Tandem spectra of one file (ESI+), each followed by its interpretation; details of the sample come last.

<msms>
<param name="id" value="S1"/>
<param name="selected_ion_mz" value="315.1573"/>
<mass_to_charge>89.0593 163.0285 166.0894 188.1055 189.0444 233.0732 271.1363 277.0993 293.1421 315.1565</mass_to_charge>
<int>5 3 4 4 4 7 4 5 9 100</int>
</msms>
Tentative composition C19H23O4+. A better scan would help confirm this. Observed at 3.0 min.

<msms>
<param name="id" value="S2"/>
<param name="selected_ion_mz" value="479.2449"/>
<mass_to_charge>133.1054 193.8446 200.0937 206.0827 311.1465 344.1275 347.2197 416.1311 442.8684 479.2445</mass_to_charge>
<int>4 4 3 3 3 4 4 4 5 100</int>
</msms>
Tentative composition C20H40NaO11+. This ion alone may not settle the call. Observed at 3.0 min.

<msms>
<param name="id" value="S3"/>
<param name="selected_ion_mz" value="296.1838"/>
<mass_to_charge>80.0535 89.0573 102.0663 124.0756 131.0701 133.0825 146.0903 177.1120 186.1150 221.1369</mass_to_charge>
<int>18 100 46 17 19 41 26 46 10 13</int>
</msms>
Tentative composition C16H26NO4+. A better scan would help confirm this. Much of the strong signal is not assigned to this ion. Observed at 3.0 min.

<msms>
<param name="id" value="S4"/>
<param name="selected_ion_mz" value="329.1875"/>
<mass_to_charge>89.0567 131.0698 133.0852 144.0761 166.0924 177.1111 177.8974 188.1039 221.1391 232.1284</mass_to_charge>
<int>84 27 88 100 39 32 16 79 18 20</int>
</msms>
Tentative composition C19H25N2O3+. A better scan would help confirm this. Much of the strong signal is not assigned to this ion. Observed at 3.0 min.

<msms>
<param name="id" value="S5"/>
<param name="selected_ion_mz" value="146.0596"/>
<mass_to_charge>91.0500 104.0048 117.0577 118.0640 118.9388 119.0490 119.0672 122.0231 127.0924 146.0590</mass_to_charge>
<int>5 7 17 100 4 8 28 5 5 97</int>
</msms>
Ion formula C9H8NO+; adduct and structure open. A better scan would help confirm this. Estimated probability 0.95. Observed at 2.9 min.
Peak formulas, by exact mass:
- 117.0577: C8H7N+•
- 118.0640: C8H8N+ (CO lost)
- 119.0490: C8H7O+ (HCN lost)
- 146.0590: C9H8NO+ (precursor)

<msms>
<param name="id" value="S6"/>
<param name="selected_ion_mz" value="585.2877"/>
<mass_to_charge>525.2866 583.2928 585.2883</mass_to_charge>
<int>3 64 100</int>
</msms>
Tentative composition C24H50KO13+. A better scan would help confirm this. Observed at 2.9 min.

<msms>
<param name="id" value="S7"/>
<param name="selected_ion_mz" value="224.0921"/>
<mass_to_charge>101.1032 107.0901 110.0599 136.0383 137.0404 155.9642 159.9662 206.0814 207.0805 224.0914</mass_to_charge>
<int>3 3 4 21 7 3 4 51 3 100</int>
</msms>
Likely formula C11H13NO4 ([M+H]+, ion C11H14NO4+). A better scan would help confirm this. Estimated probability 0.91. Observed at 3.0 min.
Peak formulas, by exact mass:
- 110.0599: C6H8NO+
- 136.0383: C7H6NO2+ (C4H8O2 lost)
- 206.0814: C11H12NO3+ (H2O lost)
- 224.0914: C11H14NO4+ (precursor)
Ranked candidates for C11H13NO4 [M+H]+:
- 5-(butanoylamino)-2-hydroxybenzoic acid, CCCC(=O)Nc1ccc(O)c(C(=O)O)c1 0.18
- 4-acetamido-2-ethoxybenzoic acid, CCOc1cc(NC(C)=O)ccc1C(=O)O (in silico) 0.07
- none of these 0.75

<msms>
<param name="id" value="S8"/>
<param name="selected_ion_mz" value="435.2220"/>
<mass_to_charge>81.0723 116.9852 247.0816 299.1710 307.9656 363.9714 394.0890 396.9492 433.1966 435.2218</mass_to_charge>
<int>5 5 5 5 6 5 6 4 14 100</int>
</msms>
Tentative composition C18H36NaO10+. This ion alone may not settle the call. Observed at 2.9 min.

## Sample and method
Organism or sample type: Homo sapiens
Instrument: maXis
Study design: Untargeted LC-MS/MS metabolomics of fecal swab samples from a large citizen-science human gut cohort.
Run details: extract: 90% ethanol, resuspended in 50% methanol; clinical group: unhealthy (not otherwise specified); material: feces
Data set: AmericanGut3K dataset
Repository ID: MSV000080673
